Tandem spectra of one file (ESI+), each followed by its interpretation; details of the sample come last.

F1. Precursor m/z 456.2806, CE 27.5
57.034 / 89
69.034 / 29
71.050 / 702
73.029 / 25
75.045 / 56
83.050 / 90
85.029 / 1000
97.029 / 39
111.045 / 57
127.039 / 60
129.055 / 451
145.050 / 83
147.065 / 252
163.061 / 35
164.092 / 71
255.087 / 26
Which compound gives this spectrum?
Tentatively CCCCCCCCOC1OC(COC2OC(C)C(O)C(O)C2O)C(O)C(O)C1O or a related isomer (C20H38O10, [M+NH4]+). (p = 0.50).
Assigned peaks: 164.092 C6H14NO4+; 147.065 C6H11O4+; 145.050 C6H9O4+; 129.055 C6H9O3+; 127.039 C6H7O3+; 111.045 C6H7O2+; 85.029 C4H5O2+; 83.050 C5H7O+; 75.045 C3H7O2+; 71.050 C4H7O+; 57.034 C3H5O+
Chance of each structure for C20H38O10 [M+NH4]+: CCCCCCCCOC1OC(COC2OC(C)C(O)C(O)C2O)C(O)C(O)C1O 7%; CCCCCCCCOC1OC(CO)C(O)C(O)C1OC1OC(C)C(O)C(O)C1O 4%; CCCCCCCCOC1OC(CO)C(O)C(OC2OC(C)C(O)C(O)C2O)C1O 3%; not listed 86%

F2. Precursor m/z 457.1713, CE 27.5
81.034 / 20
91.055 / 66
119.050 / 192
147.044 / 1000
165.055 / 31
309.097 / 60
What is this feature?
Ion C21H29O11+, likely [M+H]+ of C21H28O11; structure open. (p = 0.81).
Assigned peaks: 309.097 C15H17O7+ (loss of C6H12O4); 147.044 C9H7O2+; 119.050 C8H7O+; 91.055 C7H7+

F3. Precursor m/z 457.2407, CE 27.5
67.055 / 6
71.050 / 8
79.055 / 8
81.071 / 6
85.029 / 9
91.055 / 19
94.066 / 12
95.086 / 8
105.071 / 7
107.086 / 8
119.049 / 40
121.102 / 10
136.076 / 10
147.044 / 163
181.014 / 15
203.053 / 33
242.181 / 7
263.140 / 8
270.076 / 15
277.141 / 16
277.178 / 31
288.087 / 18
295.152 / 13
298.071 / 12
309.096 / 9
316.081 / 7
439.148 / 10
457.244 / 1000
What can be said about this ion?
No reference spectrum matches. No confident formula. Losses from the precursor: C6H12O6 to 277.178. By mass alone: 136.076 C8H10NO+, 94.066 C6H8N+, 91.055 C7H7+, 85.029 C4H5O2+.

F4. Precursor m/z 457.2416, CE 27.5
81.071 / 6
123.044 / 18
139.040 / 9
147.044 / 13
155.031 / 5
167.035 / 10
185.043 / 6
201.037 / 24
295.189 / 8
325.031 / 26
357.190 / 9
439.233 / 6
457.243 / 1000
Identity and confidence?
Best ion formula, uncertain: C21H38NaO9+. (p = 0.58).
Assigned peaks: 457.243 C21H38NaO9+ precursor; 357.190 C18H29O7+ (loss of C3H9NaO2); 295.189 C15H28NaO4+ (loss of C6H10O5); 201.037 C6H10NaO6+; 185.043 C6H10NaO5+; 167.035 C8H7O4+; 155.031 C5H8NaO4+; 147.044 C9H7O2+; 139.040 C7H7O3+; 123.044 C7H7O2+; 81.071 C6H9+

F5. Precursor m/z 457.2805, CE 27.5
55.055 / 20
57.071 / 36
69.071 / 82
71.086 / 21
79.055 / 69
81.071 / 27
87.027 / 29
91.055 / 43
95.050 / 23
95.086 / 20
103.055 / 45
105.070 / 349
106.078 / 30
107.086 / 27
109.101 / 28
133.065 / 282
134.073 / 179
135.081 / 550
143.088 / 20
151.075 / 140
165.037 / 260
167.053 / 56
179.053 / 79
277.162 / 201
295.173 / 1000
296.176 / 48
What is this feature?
Ion C25H45O3S2+, likely [M+H]+ of C25H44O3S2; structure open. (p = 0.81).
Assigned peaks: 295.173 C17H27O2S+ (loss of C8H18OS); 277.162 C17H25OS+ (loss of C8H20O2S); 179.053 C10H11OS+; 167.053 C9H11OS+; 165.037 C9H9OS+; 151.075 C9H11O2+; 135.081 C9H11O+; 134.073 C9H10O+•; 133.065 C9H9O+; 105.070 C8H9+; 103.055 C8H7+; 91.055 C7H7+; 79.055 C6H7+; 69.071 C5H9+

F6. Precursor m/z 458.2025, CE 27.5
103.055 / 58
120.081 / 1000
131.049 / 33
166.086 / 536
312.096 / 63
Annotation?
Ion C21H32NO10+, likely [M+H]+ of C21H31NO10; structure open. (p = 0.87).
Assigned peaks: 166.086 C9H12NO2+; 120.081 C8H10N+; 103.055 C8H7+

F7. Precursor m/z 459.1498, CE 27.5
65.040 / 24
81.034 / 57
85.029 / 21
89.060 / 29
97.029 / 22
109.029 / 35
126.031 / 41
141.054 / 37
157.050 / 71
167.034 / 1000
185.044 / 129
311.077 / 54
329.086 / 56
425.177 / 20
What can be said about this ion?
Best ion formula, uncertain: C20H27O12+. (p = 0.83).
Assigned peaks: 329.086 C14H17O9+ (loss of C6H10O3); 311.077 C14H15O8+ (loss of C6H12O4); 185.044 C8H9O5+; 167.034 C8H7O4+; 157.050 C7H9O4+; 81.034 C5H5O+

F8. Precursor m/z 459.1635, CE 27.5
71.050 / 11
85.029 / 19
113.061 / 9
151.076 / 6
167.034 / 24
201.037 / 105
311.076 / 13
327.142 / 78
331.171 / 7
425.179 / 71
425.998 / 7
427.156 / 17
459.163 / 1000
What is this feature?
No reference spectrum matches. No confident formula. By mass alone: 151.076 C9H11O2+, 85.029 C4H5O2+.

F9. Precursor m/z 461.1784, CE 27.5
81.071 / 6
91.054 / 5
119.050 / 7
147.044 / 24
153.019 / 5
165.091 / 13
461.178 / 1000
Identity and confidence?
Best ion formula, uncertain: C22H30NaO9+. (p = 0.51).
Assigned peaks: 461.178 C22H30NaO9+ precursor; 165.091 C10H13O2+; 153.019 C7H5O4+; 147.044 C9H7O2+; 119.050 C8H7O+; 91.054 C7H7+; 81.071 C6H9+

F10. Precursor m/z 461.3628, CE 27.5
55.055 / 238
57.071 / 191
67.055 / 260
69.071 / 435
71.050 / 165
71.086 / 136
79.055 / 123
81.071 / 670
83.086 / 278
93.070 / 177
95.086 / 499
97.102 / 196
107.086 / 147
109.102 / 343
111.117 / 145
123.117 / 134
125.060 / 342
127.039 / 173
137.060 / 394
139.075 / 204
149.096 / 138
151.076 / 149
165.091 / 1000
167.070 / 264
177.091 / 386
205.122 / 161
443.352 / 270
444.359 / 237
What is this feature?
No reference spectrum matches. No confident formula. Losses from the precursor: H2O to 443.352. By mass alone: 167.070 C9H11O3+, 165.091 C10H13O2+, 149.096 C10H13O+, 137.060 C8H9O2+, 127.039 C6H7O3+, 125.060 C7H9O2+, 123.117 C9H15+, 111.117 C8H15+, 109.102 C8H13+, 107.086 C8H11+, 97.102 C7H13+, 95.086 C7H11+, 93.070 C7H9+, 79.055 C6H7+.

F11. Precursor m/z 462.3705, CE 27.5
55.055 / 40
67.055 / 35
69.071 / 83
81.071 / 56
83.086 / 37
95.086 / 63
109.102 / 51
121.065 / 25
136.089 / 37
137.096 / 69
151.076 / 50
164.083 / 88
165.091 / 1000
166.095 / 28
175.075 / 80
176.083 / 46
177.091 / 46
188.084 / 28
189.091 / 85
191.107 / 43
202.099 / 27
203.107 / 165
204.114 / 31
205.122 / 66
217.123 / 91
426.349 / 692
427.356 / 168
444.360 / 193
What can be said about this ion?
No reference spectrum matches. Ranked ion formulas (unconfirmed): C25H53NO4P+, score 0.89. If right, neutral C25H52NO4P, [M+H]+. Assuming C25H53NO4P+: peaks explained: 444.360 C25H51NO3P+, 137.096 C9H13O+, 109.102 C8H13+, 95.086 C7H11+, 81.071 C6H9+, 69.071 C5H9+, 55.055 C4H7+. Losses from the precursor: H2O to 444.360, 2 H2O to 426.349.

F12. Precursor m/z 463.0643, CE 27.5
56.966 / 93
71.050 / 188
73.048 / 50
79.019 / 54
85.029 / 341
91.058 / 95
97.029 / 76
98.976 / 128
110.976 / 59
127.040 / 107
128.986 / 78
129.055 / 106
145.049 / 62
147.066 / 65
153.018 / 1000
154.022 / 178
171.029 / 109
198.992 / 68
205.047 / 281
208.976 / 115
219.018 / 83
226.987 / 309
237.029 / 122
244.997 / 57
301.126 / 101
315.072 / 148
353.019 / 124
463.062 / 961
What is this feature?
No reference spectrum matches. No confident formula. By mass alone: 171.029 C7H7O5+, 145.049 C6H9O4+, 129.055 C6H9O3+.

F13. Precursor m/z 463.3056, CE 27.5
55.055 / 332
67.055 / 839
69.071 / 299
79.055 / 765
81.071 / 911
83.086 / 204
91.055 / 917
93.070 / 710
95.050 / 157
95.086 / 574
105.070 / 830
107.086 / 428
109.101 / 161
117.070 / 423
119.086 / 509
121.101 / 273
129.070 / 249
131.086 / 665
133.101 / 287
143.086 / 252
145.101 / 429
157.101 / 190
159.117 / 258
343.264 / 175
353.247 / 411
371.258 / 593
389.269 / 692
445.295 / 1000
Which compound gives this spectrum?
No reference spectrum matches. No confident formula. Losses from the precursor: H2O to 445.295. By mass alone: 159.117 C12H15+, 157.101 C12H13+, 145.101 C11H13+, 143.086 C11H11+, 133.101 C10H13+, 131.086 C10H11+, 129.070 C10H9+, 121.101 C9H13+, 119.086 C9H11+, 117.070 C9H9+, 109.101 C8H13+, 107.086 C8H11+, 105.070 C8H9+, 95.086 C7H11+, 95.050 C6H7O+, 93.070 C7H9+, 91.055 C7H7+. Commonly read as 91.055 (benzyl or tropylium), though other structures fit.

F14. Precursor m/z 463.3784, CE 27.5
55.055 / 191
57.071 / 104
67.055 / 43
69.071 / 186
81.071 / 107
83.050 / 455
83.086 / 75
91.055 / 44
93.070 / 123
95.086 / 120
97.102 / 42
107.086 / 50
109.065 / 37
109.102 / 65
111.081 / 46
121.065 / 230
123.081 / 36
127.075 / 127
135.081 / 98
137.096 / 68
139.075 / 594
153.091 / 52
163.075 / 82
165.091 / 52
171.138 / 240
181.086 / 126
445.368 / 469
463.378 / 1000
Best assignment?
Ion C29H51O4+, likely [M+H]+ of C29H50O4; structure open. (p = 0.85).
Assigned peaks: 463.378 C29H51O4+ precursor; 445.368 C29H49O3+ (loss of H2O); 181.086 C10H13O3+; 171.138 C10H19O2+; 165.091 C10H13O2+; 163.075 C10H11O2+; 153.091 C9H13O2+; 139.075 C8H11O2+; 137.096 C9H13O+; 135.081 C9H11O+; 127.075 C7H11O2+; 123.081 C8H11O+; 121.065 C8H9O+; 111.081 C7H11O+; 109.102 C8H13+; 109.065 C7H9O+; 107.086 C8H11+; 97.102 C7H13+; 95.086 C7H11+; 93.070 C7H9+; 91.055 C7H7+; 83.086 C6H11+; 83.050 C5H7O+; 81.071 C6H9+; 69.071 C5H9+; 67.055 C5H7+; 57.071 C4H9+; 55.055 C4H7+
Chance of each structure for C29H50O4 [M+H]+: Alpha-Tocospiro A, CC(=O)C1(O)C(C)=C(C)C(=O)C12CCC(C)(CCCC(C)CCCC(C)CCCC(C)C)O2 8%; CC1=C(C)C(=O)C(CCC(C)(O)CCCC(C)CCCC(C)CCCC(C)CO)=C(C)C1=O 6%; not listed 86%

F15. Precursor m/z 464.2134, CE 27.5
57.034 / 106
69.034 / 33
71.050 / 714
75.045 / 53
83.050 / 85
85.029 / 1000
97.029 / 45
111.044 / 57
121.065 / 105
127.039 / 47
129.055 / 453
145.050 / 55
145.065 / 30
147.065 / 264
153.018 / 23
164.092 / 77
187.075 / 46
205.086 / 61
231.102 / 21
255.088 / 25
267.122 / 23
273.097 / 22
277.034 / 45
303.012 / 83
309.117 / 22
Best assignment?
Tentatively CC1OC(OCC2OC(OCCc3ccc(O)cc3)C(O)C(O)C2O)C(O)C(O)C1O or a related isomer (C20H30O11, [M+NH4]+). (p = 0.51).
Assigned peaks: 205.086 C12H13O3+; 187.075 C12H11O2+; 164.092 C6H14NO4+; 147.065 C6H11O4+; 145.050 C6H9O4+; 129.055 C6H9O3+; 127.039 C6H7O3+; 121.065 C8H9O+; 111.044 C6H7O2+; 97.029 C5H5O2+; 85.029 C4H5O2+; 83.050 C5H7O+; 75.045 C3H7O2+; 71.050 C4H7O+; 57.034 C3H5O+
Chance of each structure for C20H30O11 [M+NH4]+: crosatoside B, CC1OC(OC2C(OCCc3ccc(O)cc3)OC(CO)C(O)C2O)C(O)C(O)C1O 8%; CC1OC(OCC2OC(Oc3ccc(CCO)cc3)C(O)C(O)C2O)C(O)C(O)C1O 7%; CC1OC(OCC2OC(OCCc3ccc(O)cc3)C(O)C(O)C2O)C(O)C(O)C1O 5%; not listed 80%

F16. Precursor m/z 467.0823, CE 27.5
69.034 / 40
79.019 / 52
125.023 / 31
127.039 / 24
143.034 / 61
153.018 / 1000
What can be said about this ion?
Tentatively O=C(OCC1OC(OC(=O)c2cc(O)c(O)c(O)c2)C(O)C(O)C1O)c1cc(O)c(O)c(O)c1 or a related isomer (C20H20O14, [M+H-H2O]+). (p = 0.57).
Assigned peaks: 153.018 C7H5O4+; 143.034 C6H7O4+; 79.019 C5H3O+; 69.034 C4H5O+
Chance of each structure for C20H20O14 [M+H-H2O]+: Hamamelitannin, O=C(OCC1OC(O)C(O)(COC(=O)c2cc(O)c(O)c(O)c2)C1O)c1cc(O)c(O)c(O)c1 10%; O=C(OCC1OC(O)C(OC(=O)c2cc(O)c(O)c(O)c2)C(O)C1O)c1cc(O)c(O)c(O)c1 9%; O=C(OCC1OC(OC(=O)c2cc(O)c(O)c(O)c2)C(O)C(O)C1O)c1cc(O)c(O)c(O)c1 8%; O=CC(O)C(O)C(OC(=O)c1cc(O)c(O)c(O)c1)C(O)COC(=O)c1cc(O)c(O)c(O)c1 6%; O=C(OCC1OC(O)C(O)C(OC(=O)c2cc(O)c(O)c(O)c2)C1O)c1cc(O)c(O)c(O)c1 4%; not listed 63%

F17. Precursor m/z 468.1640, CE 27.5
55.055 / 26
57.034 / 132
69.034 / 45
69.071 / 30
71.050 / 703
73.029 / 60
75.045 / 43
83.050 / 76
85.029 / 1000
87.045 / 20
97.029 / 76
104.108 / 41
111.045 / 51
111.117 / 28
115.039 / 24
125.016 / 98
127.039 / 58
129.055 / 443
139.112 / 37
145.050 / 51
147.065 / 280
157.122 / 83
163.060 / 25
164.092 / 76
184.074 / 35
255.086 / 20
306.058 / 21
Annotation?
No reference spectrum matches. No confident formula. By mass alone: 164.092 C6H14NO4+, 157.122 C9H17O2+, 147.065 C6H11O4+, 145.050 C6H9O4+, 129.055 C6H9O3+, 127.039 C6H7O3+, 111.045 C6H7O2+.

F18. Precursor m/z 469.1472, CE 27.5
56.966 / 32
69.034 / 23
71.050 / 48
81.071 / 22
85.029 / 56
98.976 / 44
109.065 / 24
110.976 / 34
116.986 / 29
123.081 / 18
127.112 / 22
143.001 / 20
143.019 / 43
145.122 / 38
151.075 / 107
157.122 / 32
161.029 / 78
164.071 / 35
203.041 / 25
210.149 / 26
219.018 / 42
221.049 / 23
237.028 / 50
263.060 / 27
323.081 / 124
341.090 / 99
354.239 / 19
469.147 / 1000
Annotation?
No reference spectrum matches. No confident formula. By mass alone: 157.122 C9H17O2+, 145.122 C8H17O2+, 127.112 C8H15O+, 123.081 C8H11O+, 109.065 C7H9O+, 85.029 C4H5O2+, 69.034 C4H5O+.

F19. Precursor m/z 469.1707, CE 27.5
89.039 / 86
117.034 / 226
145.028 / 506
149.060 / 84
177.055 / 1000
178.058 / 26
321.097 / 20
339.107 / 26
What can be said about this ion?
Best ion formula, uncertain: C20H30NaO11+. (p = 0.64).
Assigned peaks: 177.055 C10H9O3+; 149.060 C9H9O2+; 145.028 C9H5O2+; 117.034 C8H5O+; 89.039 C7H5+

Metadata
Study organism: Bergenia purpurascens
Acquired on: Q Exactive
Dataset: Reference metabolome of Bergenia purpurascens, several tissues, redundant spectra removed
